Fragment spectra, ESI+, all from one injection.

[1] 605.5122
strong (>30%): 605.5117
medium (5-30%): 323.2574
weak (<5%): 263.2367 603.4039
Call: Ion formula probably C36H70NaO5+. Elutes at 13.0 min.
Peak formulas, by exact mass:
- 605.5117 C36H70NaO5+ precursor
- 323.2574 C20H35O3+
- 263.2367 C18H31O+

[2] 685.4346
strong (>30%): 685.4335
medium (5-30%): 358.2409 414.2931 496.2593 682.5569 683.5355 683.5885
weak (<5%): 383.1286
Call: Ion formula probably C42H63NaO4P+. This ion alone may not settle the call. Elutes at 12.3 min.

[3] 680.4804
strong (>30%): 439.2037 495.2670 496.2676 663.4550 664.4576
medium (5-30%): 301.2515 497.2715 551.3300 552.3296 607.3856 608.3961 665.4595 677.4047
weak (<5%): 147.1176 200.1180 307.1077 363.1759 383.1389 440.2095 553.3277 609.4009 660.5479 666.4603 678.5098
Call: [M+NH4]+ of C42H63O4P, probably Tris(2,4-di-tert-butylphenyl)phosphate, CC(C)(C)c1ccc(OP(=O)(Oc2ccc(C(C)(C)C)cc2C(C)(C)C)Oc2ccc(C(C)(C)C)cc2C(C)(C)C)c(C(C)(C)C)c1. Likely class: Organic phosphoric acids and derivatives. Elutes at 12.4 min.
Candidates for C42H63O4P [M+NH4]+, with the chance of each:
- 78% Tris(2,4-di-tert-butylphenyl)phosphate, CC(C)(C)c1ccc(OP(=O)(Oc2ccc(C(C)(C)C)cc2C(C)(C)C)Oc2ccc(C(C)(C)C)cc2C(C)(C)C)c(C(C)(C)C)c1
- 22% not listed
Peak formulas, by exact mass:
- 663.4550 C42H64O4P+ (loss of NH3)
- 551.3300 C34H48O4P+
- 495.2670 C30H40O4P+
- 439.2037 C26H32O4P+
- 363.1759 C27H23O+
- 301.2515 C21H33O+

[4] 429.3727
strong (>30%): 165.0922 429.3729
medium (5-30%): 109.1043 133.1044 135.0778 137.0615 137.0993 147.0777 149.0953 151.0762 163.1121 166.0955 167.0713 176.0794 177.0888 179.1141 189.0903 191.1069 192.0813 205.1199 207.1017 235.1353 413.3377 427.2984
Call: Ion formula C29H49O2+; adduct and structure open. Elutes at 12.4 min.

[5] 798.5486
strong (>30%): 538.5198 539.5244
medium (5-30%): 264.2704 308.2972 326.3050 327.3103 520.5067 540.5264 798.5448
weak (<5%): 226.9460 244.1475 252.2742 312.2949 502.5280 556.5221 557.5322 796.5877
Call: A weak lead: PI-Cer 34:0;O3, C40H80NO12P, [M+H]+. Elutes at 13.6 min.
Peak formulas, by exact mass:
- 798.5448 C40H81NO12P+ precursor
- 538.5198 C34H68NO3+
- 520.5067 C34H66NO2+
- 326.3050 C20H40NO2+

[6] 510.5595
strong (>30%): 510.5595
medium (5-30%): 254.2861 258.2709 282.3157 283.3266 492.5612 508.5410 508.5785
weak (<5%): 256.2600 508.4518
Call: Ion formula C34H72NO+; adduct and structure open. This scan alone may not settle the call. Elutes at 12.6 min.

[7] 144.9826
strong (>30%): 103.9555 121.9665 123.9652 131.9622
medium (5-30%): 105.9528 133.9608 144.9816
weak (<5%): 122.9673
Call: Reads as inorganic or metal-containing ion. Elutes at 13.1 min.

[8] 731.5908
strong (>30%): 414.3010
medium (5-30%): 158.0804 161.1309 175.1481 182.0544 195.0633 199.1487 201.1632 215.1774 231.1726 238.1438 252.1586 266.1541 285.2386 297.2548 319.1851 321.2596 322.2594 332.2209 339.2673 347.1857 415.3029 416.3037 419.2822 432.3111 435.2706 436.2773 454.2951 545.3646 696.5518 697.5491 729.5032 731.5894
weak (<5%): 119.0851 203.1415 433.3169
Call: C44H79N2O6+; most likely C44H75NO6 as [M+NH4]+. No structure assigned. Likely class: Steroids and steroid derivatives. This scan alone may not settle the call. Elutes at 13.0 min.
Peak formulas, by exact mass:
- 731.5894 C44H79N2O6+ precursor
- 697.5491 C43H73N2O5+ (loss of CH6O)
- 432.3111 C26H42NO4+
- 414.3010 C26H40NO3+
- 347.1857 C20H27O5+
- 339.2673 C24H35O+
- 332.2209 C20H30NO3+
- 322.2594 C16H36NO5+
- 319.1851 C14H27N2O6+
- 297.2548 C17H33N2O2+
- 266.1541 C18H20NO+
- 252.1586 C14H22NO3+
- 238.1438 C13H20NO3+
- 201.1632 C15H21+
- 199.1487 C15H19+
- 175.1481 C13H19+
- 158.0804 C7H12NO3+
- 119.0851 C9H11+

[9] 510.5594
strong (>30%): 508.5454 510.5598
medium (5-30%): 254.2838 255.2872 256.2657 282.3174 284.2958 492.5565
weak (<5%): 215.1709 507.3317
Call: Ion formula probably C34H72NO+. This scan alone may not settle the call. Elutes at 12.5 min.

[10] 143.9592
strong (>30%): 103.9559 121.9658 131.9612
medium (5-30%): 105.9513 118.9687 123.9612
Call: Reads as inorganic or metal-containing ion. Elutes at 13.7 min.

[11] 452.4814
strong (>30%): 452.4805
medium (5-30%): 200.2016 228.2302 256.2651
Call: Ion formula C30H62NO+; adduct and structure open. This scan alone may not settle the call. Elutes at 13.1 min.

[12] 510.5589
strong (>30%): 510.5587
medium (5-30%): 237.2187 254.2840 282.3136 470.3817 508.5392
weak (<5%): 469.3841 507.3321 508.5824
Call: Ion formula probably C34H72NO+. This scan alone may not settle the call. Elutes at 13.1 min.

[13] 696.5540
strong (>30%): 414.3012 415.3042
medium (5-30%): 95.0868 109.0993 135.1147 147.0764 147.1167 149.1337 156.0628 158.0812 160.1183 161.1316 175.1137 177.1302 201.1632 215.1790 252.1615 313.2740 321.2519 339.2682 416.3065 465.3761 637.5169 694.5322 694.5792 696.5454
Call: Ion formula probably C44H74NO5+. This scan alone may not settle the call. Elutes at 13.0 min.
Peak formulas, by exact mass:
- 637.5169 C42H69O4+ (loss of C2H5NO)
- 414.3012 C26H40NO3+
- 339.2682 C24H35O+
- 313.2740 C19H37O3+
- 215.1790 C16H23+
- 201.1632 C15H21+
- 161.1316 C12H17+
- 158.0812 C7H12NO3+
- 147.1167 C11H15+

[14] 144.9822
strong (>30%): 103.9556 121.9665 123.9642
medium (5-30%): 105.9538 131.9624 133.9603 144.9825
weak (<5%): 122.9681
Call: Reads as inorganic or metal-containing ion. Elutes at 12.5 min.

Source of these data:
Species: Homo sapiens
MS platform: maXis
Study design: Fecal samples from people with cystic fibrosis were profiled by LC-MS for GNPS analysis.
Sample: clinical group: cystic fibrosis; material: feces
Title: CF Fecal study
